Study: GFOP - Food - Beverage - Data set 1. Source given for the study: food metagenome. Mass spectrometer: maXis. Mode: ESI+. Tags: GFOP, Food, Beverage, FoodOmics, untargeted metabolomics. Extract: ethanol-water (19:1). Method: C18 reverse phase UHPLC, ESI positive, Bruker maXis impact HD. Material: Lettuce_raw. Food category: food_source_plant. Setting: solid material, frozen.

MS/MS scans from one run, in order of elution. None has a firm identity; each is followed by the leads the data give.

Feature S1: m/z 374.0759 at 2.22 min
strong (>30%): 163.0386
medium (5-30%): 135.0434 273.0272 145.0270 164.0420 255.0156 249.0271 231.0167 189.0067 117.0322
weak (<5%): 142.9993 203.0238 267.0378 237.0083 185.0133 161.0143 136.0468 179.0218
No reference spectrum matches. No formula scored well.

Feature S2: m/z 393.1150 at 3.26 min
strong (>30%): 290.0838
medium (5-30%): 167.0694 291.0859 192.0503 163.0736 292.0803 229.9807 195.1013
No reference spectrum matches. No formula scored well.

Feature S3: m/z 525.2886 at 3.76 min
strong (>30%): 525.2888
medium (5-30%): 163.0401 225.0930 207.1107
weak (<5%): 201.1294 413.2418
The ion is C22H46NaO12+. Another ion of the same compound would help confirm this.

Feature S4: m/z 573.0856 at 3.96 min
strong (>30%): 573.0864 [C24H22NaO15+ (precursor)] 303.0497 395.0284 325.0329
medium (5-30%): 324.0223 377.0210 529.0967 [C23H22NaO13+] 271.0391 487.0871 503.0487 [C22H15O14+] 304.0525 521.0569 163.0362 [C7H8NaO3+] 530.0984 527.0516 378.0270 326.0345
weak (<5%): 488.0912
Likely Quercetin 3-O-malonylglucoside, O=C(O)CC(=O)OCC1OC(Oc2c(-c3ccc(O)c(O)c3)oc3cc(O)cc(O)c3c2=O)C(O)C(O)C1O or a close isomer (C24H22O15, [M+Na]+).

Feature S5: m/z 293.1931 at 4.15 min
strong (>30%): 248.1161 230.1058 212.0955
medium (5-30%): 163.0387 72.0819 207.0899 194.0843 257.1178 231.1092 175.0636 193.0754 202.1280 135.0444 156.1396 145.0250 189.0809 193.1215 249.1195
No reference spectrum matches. No formula scored well. Small ions: 156.1396 C9H18NO+, 72.0819 C4H10N+.

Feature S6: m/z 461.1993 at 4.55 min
strong (>30%): 417.2089 [C18H34NaO9+] 461.1985 [C19H34NaO11+ (precursor)]
medium (5-30%): 375.1957 [C16H32NaO8+] 418.2131 271.1191 [C13H19O6+] 120.0798 357.1861 [C16H30NaO7+] 376.2037 259.1209 241.1403 [C11H22NaO4+]
weak (<5%): 213.1455 [C10H22NaO3+]
Best ion formula, uncertain: C19H34NaO11+.

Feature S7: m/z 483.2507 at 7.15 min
strong (>30%): 313.2727 [C19H37O3+] 483.2477 [C23H41NaO7P+ (precursor)]
medium (5-30%): 148.9949 314.2783 375.2595 155.0104 98.9852
weak (<5%): 242.2832 335.2654
Likely formula C23H41O7P ([M+Na]+, ion C23H41NaO7P+). Class: Glycerophospholipids. A better scan would help confirm this.
Structure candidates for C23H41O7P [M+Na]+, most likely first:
- CCC=CCC=CCC=CCCCCCCCC(=O)OCC(O)COP(=O)(O)OCC, p=40%
- none of these, p=60%

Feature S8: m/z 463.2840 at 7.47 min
strong (>30%): 337.2750 [C21H37O3+]
medium (5-30%): 338.2774 127.0141 [C2H8O4P+] 183.0423 98.9845 [H4O4P+] 109.1014 [C8H13+] 201.0503 [C5H14O6P+] 123.1156 [C9H15+] 155.0105 [C3H8O5P+]
weak (<5%): 263.2397 121.1031 147.1165 [C11H15+] 81.0704 175.1510 133.1046 95.0870 339.2825 105.0684
[M+H]+ of C23H43O7P; a weak lead is CCCCCC=CCC=CCCCCCCCC(=O)OCC(O)COP(=O)(O)OCC or something close to it. Class: Glycerophospholipids.
Structure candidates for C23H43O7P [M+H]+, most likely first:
- CCCCCC=CCC=CCCCCCCCC(=O)OCC(O)COP(=O)(O)OCC, p=41%
- CCCCCC=CCC=CCCCCCCCC(=O)OC(CO)COP(=O)(O)OCC (in silico), p=5%
- none of these, p=54%

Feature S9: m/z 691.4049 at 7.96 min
strong (>30%): 691.4047 [C36H60NaO11+ (precursor)]
medium (5-30%): 519.2942 413.1795
weak (<5%): 520.2967 335.2532 [C19H36NaO3+] 91.0379 [C3H7O3+] 229.1411
Best ion formula, uncertain: C36H60NaO11+. A better scan would help confirm this.

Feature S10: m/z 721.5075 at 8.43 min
strong (>30%): 721.5104 [C40H75NaO7P+ (precursor)]
medium (5-30%): 595.4716 575.5020 148.9995 599.5057 596.4772 183.0425 551.5050 597.4828
weak (<5%): 263.2369 [C18H31O+] 719.4349 337.2721 335.2647
Best ion formula, uncertain: C40H75NaO7P+. Another ion of the same compound would help confirm this.

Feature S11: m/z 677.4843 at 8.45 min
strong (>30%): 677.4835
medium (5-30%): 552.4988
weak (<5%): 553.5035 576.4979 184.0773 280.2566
Best ion formula, uncertain: C34H70NaO11+. Another ion of the same compound would help confirm this.

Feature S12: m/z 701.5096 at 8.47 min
strong (>30%): 575.5061 [C37H67O4+] 576.5126
medium (5-30%): 313.2722 [C19H37O3+] 577.5171 109.1011 [C8H13+] 337.2730 [C21H37O3+] 183.0410 [C5H12O5P+] 239.2383 [C16H31O+] 574.4725 601.5223 [C39H69O4+] 575.4256 561.4933 573.5100 95.0884 149.1311 [C11H17+] 263.2361 [C18H31O+]
Likely formula C39H73O8P ([M+H]+, ion C39H74O8P+).
Structure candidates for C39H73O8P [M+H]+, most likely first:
- 1-palmitoyl-2-linoleoyl-glycero-3-phosphoethanol, CCCCCC=CCC=CCCCCCCCC(=O)OC(COC(=O)CCCCCCCCCCCCCCC)COP(=O)(O)OCC, p=30%
- CCCCCC=CCC=CCCCCCCCC(=O)OCC(COP(=O)(O)OCC)OC(=O)CCCCCCCCCCCCCCC, p=14%
- CCCCCC=CCC=CCCCCCCCC(=O)OC(COC(=O)C(C)CCCCCCCCCCCCC)COP(=O)(O)OCC, p=4%
- CCCCC=CCC=CCCCCCCCC(=O)OC(COC(=O)CCCCCCCCCCCCCCCC)COP(=O)(O)OCC, p=3%
- none of these, p=49%

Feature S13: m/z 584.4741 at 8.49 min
strong (>30%): 371.2314 133.0858 [C6H13O3+] 177.1117 [C8H17O4+] 89.0606 [C4H9O2+]
medium (5-30%): 372.2316 558.0140
The ion is C30H66NO9+.

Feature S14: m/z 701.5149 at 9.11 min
strong (>30%): 575.5067 [C37H67O4+] 576.5090
medium (5-30%): 577.5203 [C37H69O4+] 313.2740 [C19H37O3+] 573.4918 [C37H65O4+] 183.0404 [C5H12O5P+] 263.2372 [C18H31O+] 601.5255 [C36H74O4P+] 337.2757 [C21H37O3+]
weak (<5%): 123.1185 239.2334 578.5220 574.4857 133.1021 135.1162 175.1494 603.5423 121.0999
[M+H]+ of C39H73O8P; a weak lead is 1-palmitoyl-2-linoleoyl-glycero-3-phosphoethanol, CCCCCC=CCC=CCCCCCCCC(=O)OC(COC(=O)CCCCCCCCCCCCCCC)COP(=O)(O)OCC or something close to it. Class: Glycerophospholipids.
Structure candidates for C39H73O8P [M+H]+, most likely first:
- 1-palmitoyl-2-linoleoyl-glycero-3-phosphoethanol, CCCCCC=CCC=CCCCCCCCC(=O)OC(COC(=O)CCCCCCCCCCCCCCC)COP(=O)(O)OCC, p=55%
- CCCCCC=CCC=CCCCCCCCC(=O)OCC(COP(=O)(O)OCC)OC(=O)CCCCCCCCCCCCCCC, p=13%
- CCCCCC=CCC=CCCCCCCCC(=O)OC(COC(=O)C(C)CCCCCCCCCCCCC)COP(=O)(O)OCC, p=3%
- none of these, p=29%

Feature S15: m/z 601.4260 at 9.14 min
strong (>30%): 221.1540 [C14H21O2+] 165.0907 [C10H13O2+] 340.2423
medium (5-30%): 203.1437 [C14H19O+] 352.2397 440.2941 181.1241 145.1026 222.1544 299.2030 [C20H27O2+] 287.2026 [C19H27O2+] 159.1157 [C12H15+] 163.1125 [C11H15O+] 185.1313 [C14H17+] 601.4250 [C40H57O4+ (precursor)] 137.0952 [C9H13O+] 491.3565 520.3541
Best ion formula, uncertain: C40H57O4+.

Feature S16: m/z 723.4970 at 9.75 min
strong (>30%): 148.9977 599.5056 [C39H67O4+] 723.4954 [C41H72O8P+ (precursor)] 597.4844 601.5192 [C39H69O4+] 600.5109 598.4890
medium (5-30%): 595.4721 575.5040 [C37H67O4+] 721.4776 337.2748 [C21H37O3+] 551.5075 [C35H67O4+] 596.4770 576.5036 277.1789 [C17H25O3+] 123.1156 [C9H15+] 263.2373 [C18H31O+] 183.0420
Likely formula C41H71O8P ([M+H]+, ion C41H72O8P+). A better scan would help confirm this.
Structure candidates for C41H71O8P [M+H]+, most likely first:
- CCC=CCC=CCC=CCCCCCCCC(=O)OC(COC(=O)CCCCCCCC=CCC=CCCCCC)COP(=O)(O)OCC, p=38%
- none of these, p=62%

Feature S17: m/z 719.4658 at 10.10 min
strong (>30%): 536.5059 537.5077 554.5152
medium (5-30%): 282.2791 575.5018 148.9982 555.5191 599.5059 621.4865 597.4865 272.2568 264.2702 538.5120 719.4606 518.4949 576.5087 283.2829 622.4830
Best ion formula, uncertain: C41H68O8P+. A better scan would help confirm this. Some main peaks are unassigned, so the spectrum may be mixed.

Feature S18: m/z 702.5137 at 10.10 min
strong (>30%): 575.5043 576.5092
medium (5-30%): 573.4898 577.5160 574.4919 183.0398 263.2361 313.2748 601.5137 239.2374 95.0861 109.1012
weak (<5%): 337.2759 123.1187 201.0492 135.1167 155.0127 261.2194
[M+H]+ of C39H73O8P; a weak lead is CCCCCC=CCC=CCCCCCCCC(=O)OCC(COP(=O)(O)OCC)OC(=O)CCCCCCCCCCCCCCC or something close to it. What was isolated is the M+1 isotope of that ion.

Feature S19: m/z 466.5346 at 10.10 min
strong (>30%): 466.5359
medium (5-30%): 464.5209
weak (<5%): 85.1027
The ion is C32H68N+.

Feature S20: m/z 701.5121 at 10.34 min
strong (>30%): 575.5051 [C37H67O4+] 576.5074 577.5185 [C37H69O4+] 573.4896 [C37H65O4+]
medium (5-30%): 600.5084 313.2753 [C19H37O3+] 520.5095 574.4929 183.0419 578.5254 239.2386 [C16H31O+] 601.5141 337.2777 95.0858 [C7H11+] 121.1014 [C9H13+] 109.1015 [C8H13+] 263.2356 [C18H31O+] 521.5136
[M+H]+ of C39H73O8P; a weak lead is 1-palmitoyl-2-linoleoyl-glycero-3-phosphoethanol, CCCCCC=CCC=CCCCCCCCC(=O)OC(COC(=O)CCCCCCCCCCCCCCC)COP(=O)(O)OCC or something close to it.
Structure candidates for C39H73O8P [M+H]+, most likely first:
- 1-palmitoyl-2-linoleoyl-glycero-3-phosphoethanol, CCCCCC=CCC=CCCCCCCCC(=O)OC(COC(=O)CCCCCCCCCCCCCCC)COP(=O)(O)OCC, p=53%
- CCCCCC=CCC=CCCCCCCCC(=O)OCC(COP(=O)(O)OCC)OC(=O)CCCCCCCCCCCCCCC, p=13%
- CCCCCC=CCC=CCCCCCCCC(=O)OC(COC(=O)C(C)CCCCCCCCCCCCC)COP(=O)(O)OCC, p=3%
- none of these, p=31%

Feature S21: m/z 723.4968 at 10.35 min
strong (>30%): 148.9979 597.4880 723.4933 [C39H73NaO8P+ (precursor)] 598.4940 599.5007 [C37H68NaO4+]
medium (5-30%): 601.5223 600.5104 721.4820 575.5029 577.5168 622.4834 595.4712 263.2356 573.4922 [C37H65O4+] 720.4677 578.5216 167.0095 576.5089
[M+Na]+ of C39H73O8P; a weak lead is CCCCCC=CCC=CCCCCCCCC(=O)OCC(COP(=O)(O)OCC)OC(=O)CCCCCCCCCCCCCCC or something close to it. Another ion of the same compound would help confirm this.

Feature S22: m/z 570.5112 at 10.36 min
strong (>30%): 280.2631 [C18H34NO+] 552.5004 [C34H66NO4+] 262.2537 [C18H32N+] 298.2748 [C18H36NO2+] 553.5020 534.4892 [C34H64NO3+] 263.2382 [C18H31O+]
medium (5-30%): 281.2687 272.2573 [C16H34NO2+] 535.4892 119.0856 [C9H11+] 299.2790 316.2860 [C18H38NO3+] 147.1157 [C11H15+] 133.1010 [C10H13+] 250.2526 [C17H32N+] 121.0983 60.0484
Likely formula C34H67NO5 ([M+H]+, ion C34H68NO5+).

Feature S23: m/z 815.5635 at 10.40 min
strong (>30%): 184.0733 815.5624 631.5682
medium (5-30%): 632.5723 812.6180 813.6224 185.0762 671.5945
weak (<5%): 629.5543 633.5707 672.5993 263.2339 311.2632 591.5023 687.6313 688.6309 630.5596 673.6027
Best ion formula, uncertain: C45H81N2NaO7P+. Another ion of the same compound would help confirm this.

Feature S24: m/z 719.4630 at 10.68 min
strong (>30%): 597.4875 [C37H66NaO4+] 148.9979
medium (5-30%): 719.4647 [C39H69NaO8P+ (precursor)] 598.4891 575.5045 593.4547 263.2357 621.4913 337.2763 [C21H37O3+] 577.5122 [C37H69O4+] 261.2200 595.4639 335.2596 [C21H35O3+] 599.5002 [C37H68NaO4+] 183.0408 576.5073 594.4596 622.4835
Best ion formula, uncertain: C39H69NaO8P+.
Structure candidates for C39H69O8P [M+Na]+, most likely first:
- CCC=CCC=CCC=CCCCCCCCC(=O)OC(COC(=O)CCCCCCCC=CCCCCCC)COP(=O)(O)OCC, p=30%
- none of these, p=70%

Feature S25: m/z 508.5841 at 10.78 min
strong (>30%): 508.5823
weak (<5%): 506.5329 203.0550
The ion is C35H74N+. A better scan would help confirm this.
